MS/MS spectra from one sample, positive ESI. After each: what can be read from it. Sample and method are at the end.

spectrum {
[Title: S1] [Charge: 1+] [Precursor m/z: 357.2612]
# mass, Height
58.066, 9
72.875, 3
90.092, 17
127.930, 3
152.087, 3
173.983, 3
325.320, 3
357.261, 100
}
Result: By mass alone: 90.092 C4H12NO+, 58.066 C3H8N+. No confident formula. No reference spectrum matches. tR 6.4 min.

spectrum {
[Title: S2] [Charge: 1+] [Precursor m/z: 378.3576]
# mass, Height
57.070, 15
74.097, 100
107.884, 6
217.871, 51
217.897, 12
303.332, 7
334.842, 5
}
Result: By mass alone: 74.097 C4H12N+, 57.070 C4H9+. No confident formula. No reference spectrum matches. tR 5.9 min.

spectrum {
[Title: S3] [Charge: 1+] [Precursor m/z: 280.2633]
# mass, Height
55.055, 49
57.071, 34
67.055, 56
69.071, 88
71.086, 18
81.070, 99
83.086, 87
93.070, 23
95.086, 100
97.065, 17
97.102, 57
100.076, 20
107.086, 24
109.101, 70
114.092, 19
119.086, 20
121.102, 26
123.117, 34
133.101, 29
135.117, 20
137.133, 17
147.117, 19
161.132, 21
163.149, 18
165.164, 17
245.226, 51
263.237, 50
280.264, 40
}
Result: Tentatively the lipid FA 18:2 amide (C18H33NO, [M+H]+). Estimated probability 0.66. tR 6.0 min.
Fragment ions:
  280.264 = C18H34NO+ (precursor)
  263.237 = C18H31O+ (NH3 lost)
  245.226 = C18H29+ (H2O + NH3 lost)
  165.164 = C12H21+
  163.149 = C12H19+
  147.117 = C11H15+
  137.133 = C10H17+
  135.117 = C10H15+
  133.101 = C10H13+
  123.117 = C9H15+
  121.102 = C9H13+
  119.086 = C9H11+
  114.092 = C6H12NO+
  109.101 = C8H13+
  107.086 = C8H11+
  100.076 = C5H10NO+
  97.102 = C7H13+
  97.065 = C6H9O+
  95.086 = C7H11+
  93.070 = C7H9+
  83.086 = C6H11+
  81.070 = C6H9+
  71.086 = C5H11+
  69.071 = C5H9+
  67.055 = C5H7+
  57.071 = C4H9+
  55.055 = C4H7+

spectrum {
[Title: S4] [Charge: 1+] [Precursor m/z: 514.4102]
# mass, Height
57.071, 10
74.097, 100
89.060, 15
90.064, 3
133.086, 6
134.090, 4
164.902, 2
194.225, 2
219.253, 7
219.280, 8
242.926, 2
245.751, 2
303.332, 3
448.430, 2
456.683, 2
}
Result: Candidate ion formulas, none certain: C29H56NO6+ (41% of fragment height). If C29H56NO6+: fragment formulas: 74.097 C4H12N+, 57.071 C4H9+. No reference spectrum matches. tR 5.9 min.

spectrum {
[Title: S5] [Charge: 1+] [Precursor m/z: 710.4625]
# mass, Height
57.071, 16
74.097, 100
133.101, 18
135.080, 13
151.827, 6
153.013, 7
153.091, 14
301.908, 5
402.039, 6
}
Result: By mass alone: 135.080 C9H11O+, 133.101 C10H13+, 74.097 C4H12N+. Candidate ion formulas, none certain: C42H64NO8+ (61% of fragment height). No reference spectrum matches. tR 6.4 min.

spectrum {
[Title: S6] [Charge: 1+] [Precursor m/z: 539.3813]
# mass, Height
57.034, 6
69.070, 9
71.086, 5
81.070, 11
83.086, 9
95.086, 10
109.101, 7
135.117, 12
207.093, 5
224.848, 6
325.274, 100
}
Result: Tentatively the lipid LPE 21:1 (C26H52NO7P, [M+NH4]+). Estimated probability 0.64. tR 5.5 min.
Fragment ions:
  325.274 = C20H37O3+
  135.117 = C10H15+
  109.101 = C8H13+
  95.086 = C7H11+
  83.086 = C6H11+
  81.070 = C6H9+
  71.086 = C5H11+
  69.070 = C5H9+
  57.034 = C3H5O+

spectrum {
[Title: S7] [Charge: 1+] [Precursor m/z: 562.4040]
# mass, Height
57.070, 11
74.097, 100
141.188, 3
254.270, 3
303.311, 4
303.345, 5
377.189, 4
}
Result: Candidate ion formulas, none certain: C40H52NO+ (67% of fragment height). The first would be C40H51NO as [M+H]+. If C40H52NO+: main product ions: 74.097 C4H12N+, 57.070 C4H9+. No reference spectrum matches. tR 6.4 min.

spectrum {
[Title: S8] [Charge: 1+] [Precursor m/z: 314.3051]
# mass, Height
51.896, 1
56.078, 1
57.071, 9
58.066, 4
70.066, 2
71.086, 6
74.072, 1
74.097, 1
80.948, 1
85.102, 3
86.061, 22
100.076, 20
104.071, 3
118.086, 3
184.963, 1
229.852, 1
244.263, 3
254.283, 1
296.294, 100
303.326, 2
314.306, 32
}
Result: Likely formula C19H39NO2 ([M+H]+, ion C19H40NO2+). Estimated probability 0.86. tR 5.6 min.
Fragment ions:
  314.306 = C19H40NO2+ (precursor)
  296.294 = C19H38NO+ (H2O lost)
  100.076 = C5H10NO+
  86.061 = C4H8NO+
  71.086 = C5H11+
  58.066 = C3H8N+
  57.071 = C4H9+

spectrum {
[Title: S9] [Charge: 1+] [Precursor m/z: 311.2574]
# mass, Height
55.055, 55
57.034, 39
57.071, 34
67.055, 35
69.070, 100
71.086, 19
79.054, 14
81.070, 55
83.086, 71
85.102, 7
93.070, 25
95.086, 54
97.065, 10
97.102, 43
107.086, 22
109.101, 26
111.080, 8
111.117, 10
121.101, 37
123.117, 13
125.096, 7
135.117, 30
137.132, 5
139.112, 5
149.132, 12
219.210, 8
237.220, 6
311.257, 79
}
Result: Likely formula C19H36O4 ([M+H-H2O]+, ion C19H35O3+). Likely class: Glycerolipids. Estimated probability 0.89. tR 5.9 min.
Fragment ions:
  311.257 = C19H35O3+ (precursor)
  149.132 = C11H17+
  139.112 = C9H15O+
  137.132 = C10H17+
  135.117 = C10H15+
  125.096 = C8H13O+
  123.117 = C9H15+
  121.101 = C9H13+
  111.117 = C8H15+
  111.080 = C7H11O+
  109.101 = C8H13+
  107.086 = C8H11+
  97.102 = C7H13+
  97.065 = C6H9O+
  95.086 = C7H11+
  93.070 = C7H9+
  85.102 = C6H13+
  83.086 = C6H11+
  81.070 = C6H9+
  79.054 = C6H7+
  71.086 = C5H11+
  69.070 = C5H9+
  67.055 = C5H7+
  57.071 = C4H9+
  57.034 = C3H5O+
  55.055 = C4H7+

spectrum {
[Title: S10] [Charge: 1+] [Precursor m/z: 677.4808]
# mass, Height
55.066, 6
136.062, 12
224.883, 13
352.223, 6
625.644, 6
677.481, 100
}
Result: Composition C34H70NaO11+; not identified further. Another ion of the same compound would help confirm this. tR 6.2 min.

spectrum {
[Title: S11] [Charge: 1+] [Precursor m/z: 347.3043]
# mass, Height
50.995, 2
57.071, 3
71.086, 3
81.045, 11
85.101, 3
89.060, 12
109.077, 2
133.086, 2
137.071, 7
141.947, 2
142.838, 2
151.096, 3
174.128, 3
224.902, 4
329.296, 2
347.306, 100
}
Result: Tentative composition C22H39N2O+. A better scan would help confirm this. Estimated probability 0.86. tR 6.3 min.
Fragment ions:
  347.306 = C22H39N2O+ (precursor)
  329.296 = C22H37N2+ (H2O lost)
  174.128 = C12H16N+
  137.071 = C7H9N2O+
  85.101 = C6H13+
  81.045 = C4H5N2+
  71.086 = C5H11+
  57.071 = C4H9+

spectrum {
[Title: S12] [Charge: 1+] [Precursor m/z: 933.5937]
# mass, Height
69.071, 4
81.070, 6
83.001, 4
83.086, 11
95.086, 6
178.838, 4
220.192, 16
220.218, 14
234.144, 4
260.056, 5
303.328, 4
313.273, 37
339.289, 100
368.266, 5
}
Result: By mass alone: 95.086 C7H11+, 83.086 C6H11+, 81.070 C6H9+. No confident formula. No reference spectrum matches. tR 5.6 min.

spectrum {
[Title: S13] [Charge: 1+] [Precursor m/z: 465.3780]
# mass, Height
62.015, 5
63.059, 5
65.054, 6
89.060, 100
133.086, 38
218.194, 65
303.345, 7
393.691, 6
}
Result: Tentative composition C25H53O7+. Estimated probability 0.59. tR 6.1 min.
Chance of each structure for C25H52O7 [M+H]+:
  CCCCCCCCCCCCCOCCOCCOCCOCCOCCOCCO, p=0.17
  not listed, p=0.83

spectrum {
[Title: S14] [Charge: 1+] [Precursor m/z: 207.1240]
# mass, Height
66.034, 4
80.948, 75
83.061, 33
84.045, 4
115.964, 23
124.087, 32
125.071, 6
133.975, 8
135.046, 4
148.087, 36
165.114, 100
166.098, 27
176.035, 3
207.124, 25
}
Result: Likely formula C10H14N4O ([M+H]+, ion C10H15N4O+). Estimated probability 0.77. tR 6.4 min.
Fragment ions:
  207.124 = C10H15N4O+ (precursor)
  166.098 = C8H12N3O+ (C2H3N lost)
  165.114 = C8H13N4+ (C2H2O lost)
  148.087 = C8H10N3+ (C2H5NO lost)
  125.071 = C6H9N2O+ (C4H6N2 lost)
  124.087 = C6H10N3+ (C4H5NO lost)
  84.045 = C4H6NO+
  83.061 = C4H7N2+

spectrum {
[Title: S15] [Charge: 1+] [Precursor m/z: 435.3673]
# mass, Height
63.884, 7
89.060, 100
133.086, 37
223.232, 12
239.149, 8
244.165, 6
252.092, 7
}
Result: [M+H]+ of C24H50O6; a weak lead is CCCCCCCCCCCCCCOCCOCCOCCOCCOCCO or something close to it. Likely class: Organooxygen compounds. Estimated probability 0.51. tR 6.2 min.
Chance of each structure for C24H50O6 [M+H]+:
  CCCCCCCCCCCCCCOCCOCCOCCOCCOCCO, p=0.51
  CCCCCCCCCCCCC(C)OCCOCCOCCOCCOCCO (in silico), p=0.03
  not listed, p=0.46
Fragment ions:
  239.149 = C10H23O6+

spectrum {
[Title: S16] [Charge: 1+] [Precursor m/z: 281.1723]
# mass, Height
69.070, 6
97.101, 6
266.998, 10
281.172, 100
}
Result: Tentative composition C14H26NaO4+. Another ion of the same compound would help confirm this. Estimated probability 0.79. tR 5.8 min.
Fragment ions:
  281.172 = C14H26NaO4+ (precursor)
  97.101 = C7H13+
  69.070 = C5H9+

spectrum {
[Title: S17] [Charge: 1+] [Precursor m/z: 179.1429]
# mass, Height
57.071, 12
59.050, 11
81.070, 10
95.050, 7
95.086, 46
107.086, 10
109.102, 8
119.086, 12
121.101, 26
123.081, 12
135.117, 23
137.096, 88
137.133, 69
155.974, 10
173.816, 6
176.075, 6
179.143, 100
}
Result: Likely formula C12H18O ([M+H]+, ion C12H19O+). Estimated probability 0.74. tR 5.3 min.
Fragment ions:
  179.143 = C12H19O+ (precursor)
  137.133 = C10H17+ (C2H2O lost)
  137.096 = C9H13O+ (C3H6 lost)
  135.117 = C10H15+ (C2H4O lost)
  123.081 = C8H11O+ (C4H8 lost)
  121.101 = C9H13+ (C3H6O lost)
  119.086 = C9H11+ (C3H8O lost)
  109.102 = C8H13+ (C4H6O lost)
  107.086 = C8H11+ (C4H8O lost)
  95.086 = C7H11+ (C5H8O lost)
  95.050 = C6H7O+ (C6H12 lost)
  81.070 = C6H9+ (C6H10O lost)
  59.050 = C3H7O+
  57.071 = C4H9+

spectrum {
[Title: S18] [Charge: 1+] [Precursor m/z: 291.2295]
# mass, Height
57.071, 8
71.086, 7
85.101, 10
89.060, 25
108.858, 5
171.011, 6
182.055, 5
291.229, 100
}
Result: By mass alone: 89.060 C4H9O2+, 85.101 C6H13+, 71.086 C5H11+. No confident formula. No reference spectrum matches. tR 5.8 min.

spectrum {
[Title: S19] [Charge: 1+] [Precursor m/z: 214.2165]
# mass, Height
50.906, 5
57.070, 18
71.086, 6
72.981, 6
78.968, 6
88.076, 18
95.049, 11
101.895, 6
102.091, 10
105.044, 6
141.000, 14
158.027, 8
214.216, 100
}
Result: Tentative composition C13H28NO+. The call may need more than this one scan. tR 5.7 min.

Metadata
Source: Escherichia coli
Instrument: Q Exactive HF
Preparation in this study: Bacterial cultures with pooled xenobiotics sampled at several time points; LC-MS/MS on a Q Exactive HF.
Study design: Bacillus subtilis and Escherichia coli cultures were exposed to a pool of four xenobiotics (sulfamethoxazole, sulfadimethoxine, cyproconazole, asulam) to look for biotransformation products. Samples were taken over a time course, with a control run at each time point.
Sample metadata: time: time point 4; method: Q Exactive HF
Project: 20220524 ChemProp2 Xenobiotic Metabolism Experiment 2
